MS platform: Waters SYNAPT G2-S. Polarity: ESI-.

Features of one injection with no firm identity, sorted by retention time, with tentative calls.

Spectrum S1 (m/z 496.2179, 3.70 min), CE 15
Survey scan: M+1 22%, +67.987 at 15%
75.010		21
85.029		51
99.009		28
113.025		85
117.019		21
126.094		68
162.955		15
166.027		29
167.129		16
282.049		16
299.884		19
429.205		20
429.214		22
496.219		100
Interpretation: Best ion formula, uncertain: C24H34NO10-. (p = 0.57).
Annotated peaks: 85.029 C4H5O2-; 99.009 C4H3O3-; 113.025 C5H5O3-; 117.019 C4H5O4-; 282.049 C8H12NO10-; 429.214 C21H33O9-; 496.219 C24H34NO10- precursor
Chance of each structure for C24H35NO10 [M-H]-: CC(C)CCCC(=O)Nc1cc(COC(=O)C(C)C)ccc1OC1OC(C(=O)O)C(O)C(O)C1O 10%; other 90%

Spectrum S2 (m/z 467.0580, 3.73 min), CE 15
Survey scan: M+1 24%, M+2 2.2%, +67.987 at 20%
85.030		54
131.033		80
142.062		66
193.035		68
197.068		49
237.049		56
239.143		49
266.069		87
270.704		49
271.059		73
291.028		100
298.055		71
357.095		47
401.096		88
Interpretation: The ion is C21H16NaO11-. This ion alone may not settle the call.

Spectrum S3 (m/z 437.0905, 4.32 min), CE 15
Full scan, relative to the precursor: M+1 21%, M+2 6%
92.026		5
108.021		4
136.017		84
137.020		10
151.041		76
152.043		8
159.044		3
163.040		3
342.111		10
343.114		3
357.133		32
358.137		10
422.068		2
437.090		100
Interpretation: [M-H]- of C20H22O9S; a weak lead is COc1cc(C2OCC3C(c4ccc(OS(=O)(=O)O)c(OC)c4)OCC23)ccc1O or something close to it. (p = 0.52).
Annotated peaks: 151.041 C8H7O3-; 357.133 C20H21O6-; 437.090 C20H21O9S- precursor
Chance of each structure for C20H22O9S [M-H]-: COc1cc(C2OCC3C(c4ccc(OS(=O)(=O)O)c(OC)c4)OCC23)ccc1O 39%; other 61%

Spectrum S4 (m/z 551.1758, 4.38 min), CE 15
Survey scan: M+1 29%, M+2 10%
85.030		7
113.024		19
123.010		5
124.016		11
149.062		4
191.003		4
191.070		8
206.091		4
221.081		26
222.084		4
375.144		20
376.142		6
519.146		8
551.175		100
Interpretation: Best ion formula, uncertain: C26H31O13-. (p = 0.57).
Annotated peaks: 85.030 C4H5O2-; 113.024 C5H5O3-; 149.062 C9H9O2-; 191.003 C2H7O10-; 221.081 C12H13O4-; 375.144 C20H23O7-; 551.175 C26H31O13- precursor

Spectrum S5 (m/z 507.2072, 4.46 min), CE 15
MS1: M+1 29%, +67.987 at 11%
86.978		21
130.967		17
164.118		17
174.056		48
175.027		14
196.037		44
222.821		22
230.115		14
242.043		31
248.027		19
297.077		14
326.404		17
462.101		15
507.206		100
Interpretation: No formula scored well. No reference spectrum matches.

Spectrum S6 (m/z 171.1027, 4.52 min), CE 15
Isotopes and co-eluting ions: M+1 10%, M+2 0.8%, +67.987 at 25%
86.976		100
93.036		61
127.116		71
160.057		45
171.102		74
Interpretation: The ion is C9H15O3-.

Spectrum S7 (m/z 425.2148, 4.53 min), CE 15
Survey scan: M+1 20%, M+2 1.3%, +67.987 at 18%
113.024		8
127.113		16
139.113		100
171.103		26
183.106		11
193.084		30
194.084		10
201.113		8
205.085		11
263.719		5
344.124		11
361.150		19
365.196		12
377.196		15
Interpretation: Best ion formula, uncertain: C22H33O8-. A better scan would help confirm this. (p = 0.76).
Annotated peaks: 113.024 C5H5O3-; 127.113 C8H15O-; 139.113 C9H15O-; 171.103 C9H15O3-; 201.113 C10H17O4-; 365.196 C20H29O6-; 377.196 C21H29O6-

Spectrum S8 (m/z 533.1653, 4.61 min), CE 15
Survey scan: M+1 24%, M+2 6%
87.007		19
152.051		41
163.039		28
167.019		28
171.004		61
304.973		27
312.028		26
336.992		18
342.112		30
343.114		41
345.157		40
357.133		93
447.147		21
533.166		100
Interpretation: Losses from the precursor: C6H8O6 to 357.133. No formula scored well. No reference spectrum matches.

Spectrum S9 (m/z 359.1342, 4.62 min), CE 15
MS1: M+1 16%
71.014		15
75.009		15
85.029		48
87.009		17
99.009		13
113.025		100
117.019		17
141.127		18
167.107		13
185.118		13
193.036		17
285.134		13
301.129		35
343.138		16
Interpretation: Ion C16H23O9-, likely [M-H]- of C16H24O9; structure open. (p = 0.83).
Annotated peaks: 71.014 C3H3O2-; 75.009 C2H3O3-; 85.029 C4H5O2-; 87.009 C3H3O3-; 99.009 C4H3O3-; 113.025 C5H5O3-; 117.019 C4H5O4-; 141.127 C9H17O-; 167.107 C10H15O2-; 185.118 C10H17O3-; 193.036 C6H9O7-; 285.134 C14H21O6-; 301.129 C14H21O7-

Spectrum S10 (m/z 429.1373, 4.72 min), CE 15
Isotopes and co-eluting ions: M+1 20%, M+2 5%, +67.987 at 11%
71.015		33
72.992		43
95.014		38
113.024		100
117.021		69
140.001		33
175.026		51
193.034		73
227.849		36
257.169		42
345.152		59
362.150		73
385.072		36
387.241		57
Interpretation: No formula scored well. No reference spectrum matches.

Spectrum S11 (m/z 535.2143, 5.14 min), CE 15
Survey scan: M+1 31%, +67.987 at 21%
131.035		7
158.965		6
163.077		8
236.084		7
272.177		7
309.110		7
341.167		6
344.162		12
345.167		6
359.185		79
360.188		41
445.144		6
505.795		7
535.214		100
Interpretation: Losses from the precursor: C6H8O6 to 359.185. No formula scored well. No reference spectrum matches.

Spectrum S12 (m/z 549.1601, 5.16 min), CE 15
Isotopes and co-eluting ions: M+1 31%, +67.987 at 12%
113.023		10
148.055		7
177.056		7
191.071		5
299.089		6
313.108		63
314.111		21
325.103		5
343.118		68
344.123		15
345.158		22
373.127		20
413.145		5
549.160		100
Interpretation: Best ion formula, uncertain: C26H29O13-. (p = 0.59).
Annotated peaks: 113.023 C5H5O3-; 177.056 C10H9O3-; 191.071 C11H11O3-; 313.108 C18H17O5-; 343.118 C19H19O6-; 373.127 C20H21O7-; 413.145 C19H25O10-; 549.160 C26H29O13- precursor

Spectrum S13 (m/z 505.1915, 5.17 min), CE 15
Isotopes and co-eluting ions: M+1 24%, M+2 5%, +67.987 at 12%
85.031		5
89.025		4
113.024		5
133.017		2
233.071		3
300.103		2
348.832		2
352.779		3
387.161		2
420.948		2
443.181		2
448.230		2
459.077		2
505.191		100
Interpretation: Best ion formula, uncertain: C22H33O13-.

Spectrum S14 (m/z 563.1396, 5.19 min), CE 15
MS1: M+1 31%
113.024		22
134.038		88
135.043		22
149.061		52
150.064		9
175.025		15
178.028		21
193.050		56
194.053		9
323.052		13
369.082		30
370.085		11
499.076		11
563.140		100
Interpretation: Best ion formula, uncertain: C26H27O14-. (p = 0.80).
Annotated peaks: 113.024 C5H5O3-; 149.061 C9H9O2-; 175.025 C6H7O6-; 193.050 C10H9O4-; 369.082 C16H17O10-; 563.140 C26H27O14- precursor

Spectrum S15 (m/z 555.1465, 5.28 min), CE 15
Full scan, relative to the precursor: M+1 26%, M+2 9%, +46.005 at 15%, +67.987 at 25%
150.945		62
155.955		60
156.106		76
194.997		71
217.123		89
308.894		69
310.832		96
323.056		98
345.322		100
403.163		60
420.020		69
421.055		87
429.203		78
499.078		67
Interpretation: Best ion formula, uncertain: C26H28NaO12-. This ion alone may not settle the call. Much of the strong signal is not assigned to this ion.
